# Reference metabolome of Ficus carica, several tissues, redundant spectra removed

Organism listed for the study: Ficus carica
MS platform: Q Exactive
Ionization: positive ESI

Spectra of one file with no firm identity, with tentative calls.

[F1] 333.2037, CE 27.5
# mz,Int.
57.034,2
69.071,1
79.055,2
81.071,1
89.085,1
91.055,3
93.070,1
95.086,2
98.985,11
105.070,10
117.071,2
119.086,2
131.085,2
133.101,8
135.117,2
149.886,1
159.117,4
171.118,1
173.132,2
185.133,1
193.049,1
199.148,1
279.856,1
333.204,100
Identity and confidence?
C18H30NaO4+; most likely C18H30O4 as [M+Na]+. No structure assigned.
Peaks:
- 57.034: C3H5O+
- 69.071: C5H9+
- 79.055: C6H7+
- 81.071: C6H9+
- 91.055: C7H7+
- 93.070: C7H9+
- 95.086: C7H11+
- 105.070: C8H9+
- 117.071: C9H9+
- 119.086: C9H11+
- 131.085: C10H11+
- 133.101: C10H13+
- 135.117: C10H15+
- 159.117: C12H15+
- 171.118: C13H15+
- 173.132: C13H17+
- 199.148: C15H19+
- 333.204: C18H30NaO4+ precursor

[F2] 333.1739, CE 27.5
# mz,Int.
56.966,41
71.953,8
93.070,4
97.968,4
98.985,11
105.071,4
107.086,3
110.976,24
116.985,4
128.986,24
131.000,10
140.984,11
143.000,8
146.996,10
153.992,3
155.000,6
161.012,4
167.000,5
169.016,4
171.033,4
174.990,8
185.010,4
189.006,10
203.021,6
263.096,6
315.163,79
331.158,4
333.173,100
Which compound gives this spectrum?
Likely calcium adduct ion: CaC18H29O3+.

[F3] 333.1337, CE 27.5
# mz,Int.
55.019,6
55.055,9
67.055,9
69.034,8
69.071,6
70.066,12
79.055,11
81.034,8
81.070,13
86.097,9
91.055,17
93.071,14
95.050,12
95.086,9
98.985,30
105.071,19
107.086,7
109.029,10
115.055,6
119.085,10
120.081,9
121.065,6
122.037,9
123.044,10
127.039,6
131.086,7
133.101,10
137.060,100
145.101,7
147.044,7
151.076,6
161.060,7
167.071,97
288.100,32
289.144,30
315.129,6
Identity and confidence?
Possibly a dimer of the ion at 167.071. Neutral losses: CO2 to 289.144. Fragments with one fitting formula: 167.071 C9H11O3+, 151.076 C9H11O2+, 145.101 C11H13+, 133.101 C10H13+, 131.086 C10H11+, 127.039 C6H7O3+, 123.044 C7H7O2+, 121.065 C8H9O+, 120.081 C8H10N+, 119.085 C9H11+, 115.055 C9H7+, 109.029 C6H5O2+, 107.086 C8H11+, 105.071 C8H9+, 95.086 C7H11+, 95.050 C6H7O+, 93.071 C7H9+, 91.055 C7H7+, 81.070 C6H9+, 81.034 C5H5O+. Often a marker: 91.055 (benzyl or tropylium); isomers are possible.

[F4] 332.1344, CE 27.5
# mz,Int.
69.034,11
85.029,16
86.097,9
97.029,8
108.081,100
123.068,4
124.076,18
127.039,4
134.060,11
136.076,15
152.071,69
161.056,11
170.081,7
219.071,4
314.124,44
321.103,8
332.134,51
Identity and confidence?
[M+H]+ of C14H21NO8; a weak lead is Pyridoxine + O-Hex, Cc1ncc(COC2OC(CO)C(O)C(O)C2O)c(CO)c1O or something close to it.
Candidates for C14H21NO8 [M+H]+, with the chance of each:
- Pyridoxine + O-Hex, Cc1ncc(COC2OC(CO)C(O)C(O)C2O)c(CO)c1O, p=0.24
- Cc1ncc(COCC2OC(O)C(O)C(O)C2O)c(CO)c1O, p=0.06
- Cc1ncc(COC2(CO)OC(CO)C(O)C2O)c(CO)c1O, p=0.04
- something else, p=0.66
Peaks:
- 69.034: C4H5O+
- 85.029: C4H5O2+
- 86.097: C5H12N+
- 97.029: C5H5O2+
- 108.081: C7H10N+
- 124.076: C7H10NO+
- 127.039: C6H7O3+
- 134.060: C8H8NO+
- 136.076: C8H10NO+
- 152.071: C8H10NO2+
- 170.081: C8H12NO3+
- 314.124: C14H20NO7+ loss of H2O
- 332.134: C14H22NO8+ precursor

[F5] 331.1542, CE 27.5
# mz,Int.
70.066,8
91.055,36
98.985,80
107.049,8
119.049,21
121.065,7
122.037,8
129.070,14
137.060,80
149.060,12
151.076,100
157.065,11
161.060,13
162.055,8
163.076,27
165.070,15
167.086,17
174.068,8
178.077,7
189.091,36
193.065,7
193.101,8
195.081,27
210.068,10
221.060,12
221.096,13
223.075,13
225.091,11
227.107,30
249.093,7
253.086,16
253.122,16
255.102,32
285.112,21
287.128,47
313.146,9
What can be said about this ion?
C19H23O5+; most likely C19H22O5 as [M+H]+. No structure assigned.
Peaks:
- 91.055: C7H7+
- 107.049: C7H7O+
- 119.049: C8H7O+
- 121.065: C8H9O+
- 129.070: C10H9+
- 137.060: C8H9O2+
- 149.060: C9H9O2+
- 151.076: C9H11O2+
- 157.065: C11H9O+
- 161.060: C10H9O2+
- 163.076: C10H11O2+
- 165.070: C13H9+
- 167.086: C13H11+
- 189.091: C12H13O2+
- 193.101: C15H13+
- 195.081: C14H11O+
- 221.096: C16H13O+
- 225.091: C15H13O2+
- 227.107: C15H15O2+
- 253.086: C16H13O3+ loss of C3H10O2
- 253.122: C17H17O2+ loss of C2H6O3
- 255.102: C16H15O3+ loss of C3H8O2
- 285.112: C17H17O4+ loss of C2H6O
- 287.128: C17H19O4+ loss of C2H4O

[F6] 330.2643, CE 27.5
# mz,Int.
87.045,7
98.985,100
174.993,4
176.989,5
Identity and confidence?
C18H36NO4+; most likely C18H32O4 as [M+NH4]+. No structure assigned. Some main peaks are unassigned, so the spectrum may be mixed.

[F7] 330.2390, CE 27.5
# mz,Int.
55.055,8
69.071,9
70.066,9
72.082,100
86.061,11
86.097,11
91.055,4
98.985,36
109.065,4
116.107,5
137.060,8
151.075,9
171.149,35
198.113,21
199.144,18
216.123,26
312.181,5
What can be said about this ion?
[M+H]+ of C16H31N3O4; a weak lead is Ile-Val-Val, CCC(C)C(N)C(=O)NC(C(=O)NC(C(=O)O)C(C)C)C(C)C or something close to it.
Peaks:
- 55.055: C4H7+
- 69.071: C5H9+
- 70.066: C4H8N+
- 72.082: C4H10N+
- 86.061: C4H8NO+
- 86.097: C5H12N+
- 91.055: C7H7+
- 109.065: C7H9O+
- 116.107: C6H14NO+
- 137.060: C8H9O2+
- 151.075: C9H11O2+
- 171.149: C9H19N2O+
- 198.113: C10H16NO3+
- 199.144: C10H19N2O2+
- 216.123: C10H18NO4+

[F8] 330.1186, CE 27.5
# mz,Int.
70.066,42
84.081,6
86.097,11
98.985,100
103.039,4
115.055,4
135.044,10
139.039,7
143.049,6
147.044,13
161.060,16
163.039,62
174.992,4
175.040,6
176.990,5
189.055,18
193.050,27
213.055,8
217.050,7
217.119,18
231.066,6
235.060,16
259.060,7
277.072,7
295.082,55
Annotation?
Best ion formula, uncertain: C14H20NO8+.
Peaks:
- 103.039: C4H7O3+
- 115.055: C9H7+
- 135.044: C8H7O2+
- 139.039: C7H7O3+
- 143.049: C10H7O+
- 147.044: C9H7O2+
- 161.060: C10H9O2+
- 163.039: C9H7O3+
- 175.040: C10H7O3+
- 189.055: C11H9O3+
- 193.050: C10H9O4+
- 213.055: C13H9O3+
- 217.050: C12H9O4+
- 231.066: C13H11O4+ loss of CH9NO4
- 235.060: C12H11O5+ loss of C2H9NO3
- 259.060: C14H11O5+ loss of H9NO3
- 277.072: C14H13O6+ loss of 2 H2O + NH3
- 295.082: C14H15O7+ loss of H2O + NH3

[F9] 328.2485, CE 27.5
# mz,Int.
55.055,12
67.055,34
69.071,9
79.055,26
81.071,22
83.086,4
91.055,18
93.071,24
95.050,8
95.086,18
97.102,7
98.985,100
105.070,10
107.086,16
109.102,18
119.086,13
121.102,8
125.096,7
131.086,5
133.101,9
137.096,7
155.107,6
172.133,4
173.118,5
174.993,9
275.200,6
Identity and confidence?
C18H34NO4+; most likely C18H30O4 as [M+NH4]+. No structure assigned.
Peaks:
- 55.055: C4H7+
- 67.055: C5H7+
- 69.071: C5H9+
- 79.055: C6H7+
- 81.071: C6H9+
- 83.086: C6H11+
- 91.055: C7H7+
- 93.071: C7H9+
- 95.050: C6H7O+
- 95.086: C7H11+
- 97.102: C7H13+
- 105.070: C8H9+
- 107.086: C8H11+
- 109.102: C8H13+
- 119.086: C9H11+
- 121.102: C9H13+
- 125.096: C8H13O+
- 131.086: C10H11+
- 133.101: C10H13+
- 137.096: C9H13O+
- 155.107: C9H15O2+
- 172.133: C9H18NO2+
- 173.118: C9H17O3+
- 275.200: C18H27O2+ loss of 2 H2O + NH3

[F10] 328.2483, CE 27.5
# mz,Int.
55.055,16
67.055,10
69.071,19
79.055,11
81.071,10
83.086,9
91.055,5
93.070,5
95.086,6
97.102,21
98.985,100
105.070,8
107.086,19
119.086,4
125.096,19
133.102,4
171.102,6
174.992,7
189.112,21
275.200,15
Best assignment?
Ion formula C18H34NO4+; adduct and structure open.
Peaks:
- 55.055: C4H7+
- 67.055: C5H7+
- 69.071: C5H9+
- 79.055: C6H7+
- 81.071: C6H9+
- 83.086: C6H11+
- 91.055: C7H7+
- 93.070: C7H9+
- 95.086: C7H11+
- 97.102: C7H13+
- 105.070: C8H9+
- 107.086: C8H11+
- 119.086: C9H11+
- 125.096: C8H13O+
- 133.102: C10H13+
- 171.102: C9H15O3+
- 189.112: C9H17O4+
- 275.200: C18H27O2+ loss of 2 H2O + NH3

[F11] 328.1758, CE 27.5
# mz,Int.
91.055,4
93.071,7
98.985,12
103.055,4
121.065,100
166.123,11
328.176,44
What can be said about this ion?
[M+H]+ of C16H25NO6; a weak lead is CN(C)CCc1ccc(OC2OC(CO)C(O)C(O)C2O)cc1 or something close to it.
Candidates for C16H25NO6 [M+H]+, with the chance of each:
- CN(C)CCc1ccc(OC2OC(CO)C(O)C(O)C2O)cc1, p=0.70
- something else, p=0.30
Peaks:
- 91.055: C7H7+
- 93.071: C7H9+
- 103.055: C8H7+
- 121.065: C8H9O+
- 166.123: C10H16NO+
- 328.176: C16H26NO6+ precursor

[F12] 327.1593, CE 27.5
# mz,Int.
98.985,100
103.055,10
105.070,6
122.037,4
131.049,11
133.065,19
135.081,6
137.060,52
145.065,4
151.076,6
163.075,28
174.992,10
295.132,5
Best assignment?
Ion formula C20H23O4+; adduct and structure open.
Candidates, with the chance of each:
- Secoisolariciresinol, COc1cc(CC(CO)C(CO)Cc2ccc(O)c(OC)c2)ccc1O as [M+H-2H2O]+, p=0.30
- CC=Cc1cc(OC)c2c(c1)C(C)C(c1ccc(O)c(OC)c1)O2 as [M+H]+, p=0.05
- something else, p=0.65
Peaks:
- 103.055: C8H7+
- 105.070: C8H9+
- 131.049: C9H7O+
- 133.065: C9H9O+
- 135.081: C9H11O+
- 137.060: C8H9O2+
- 145.065: C10H9O+
- 151.076: C9H11O2+
- 163.075: C10H11O2+

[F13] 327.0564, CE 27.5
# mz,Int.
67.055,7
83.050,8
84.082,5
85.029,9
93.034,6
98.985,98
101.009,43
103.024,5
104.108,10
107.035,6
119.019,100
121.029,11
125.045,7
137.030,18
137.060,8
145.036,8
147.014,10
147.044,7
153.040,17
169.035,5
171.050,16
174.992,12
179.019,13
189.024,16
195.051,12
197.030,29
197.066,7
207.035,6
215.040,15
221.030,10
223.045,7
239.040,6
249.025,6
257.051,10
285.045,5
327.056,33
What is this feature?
Fragments with one fitting formula: 104.108 C5H14NO+, 93.034 C6H5O+, 85.029 C4H5O2+.

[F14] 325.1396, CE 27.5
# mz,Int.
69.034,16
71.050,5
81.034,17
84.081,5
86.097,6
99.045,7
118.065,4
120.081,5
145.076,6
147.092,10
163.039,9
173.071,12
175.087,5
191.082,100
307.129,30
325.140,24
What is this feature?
[M+H]+ of C15H20N2O6, probably Quinoxalinedione + 2Methyl +, Cc1cc2[nH]c(=O)c(=O)n(CC(O)C(O)C(O)CO)c2cc1C.
Candidates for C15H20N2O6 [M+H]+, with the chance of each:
- Quinoxalinedione + 2Methyl +, Cc1cc2[nH]c(=O)c(=O)n(CC(O)C(O)C(O)CO)c2cc1C, p=0.74
- something else, p=0.26
Peaks:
- 69.034: C4H5O+
- 71.050: C4H7O+
- 81.034: C5H5O+
- 84.081: C5H10N+
- 86.097: C5H12N+
- 99.045: C5H7O2+
- 118.065: C8H8N+
- 120.081: C8H10N+
- 145.076: C9H9N2+
- 147.092: C9H11N2+
- 163.039: C9H7O3+
- 173.071: C10H9N2O+
- 175.087: C10H11N2O+
- 191.082: C10H11N2O2+ from *n1c(=O)c(=O)[nH]c2cc(C)c(C)cc21
- 307.129: C15H19N2O5+ loss of H2O
- 325.140: C15H21N2O6+ precursor

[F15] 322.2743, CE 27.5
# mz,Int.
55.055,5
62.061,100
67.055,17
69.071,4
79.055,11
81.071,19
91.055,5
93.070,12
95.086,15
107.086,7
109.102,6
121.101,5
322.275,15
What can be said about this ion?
A weak lead: NAE 18:3, C20H35NO2, [M+H]+.
Peaks:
- 55.055: C4H7+
- 62.061: C2H8NO+
- 67.055: C5H7+
- 69.071: C5H9+
- 79.055: C6H7+
- 81.071: C6H9+
- 91.055: C7H7+
- 93.070: C7H9+
- 95.086: C7H11+
- 107.086: C8H11+
- 109.102: C8H13+
- 121.101: C9H13+
- 322.275: C20H36NO2+ precursor

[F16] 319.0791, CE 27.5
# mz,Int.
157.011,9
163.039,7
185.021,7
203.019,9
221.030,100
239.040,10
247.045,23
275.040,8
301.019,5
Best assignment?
Candidate ion formulas, none certain: C9H20O10P+ (58% of fragment height). The first would be C9H19O10P as [M+H]+. Under C9H20O10P+: peaks explained: 203.019 C7H7O7+, 185.021 C4H10O6P+, 163.039 C9H7O3+.
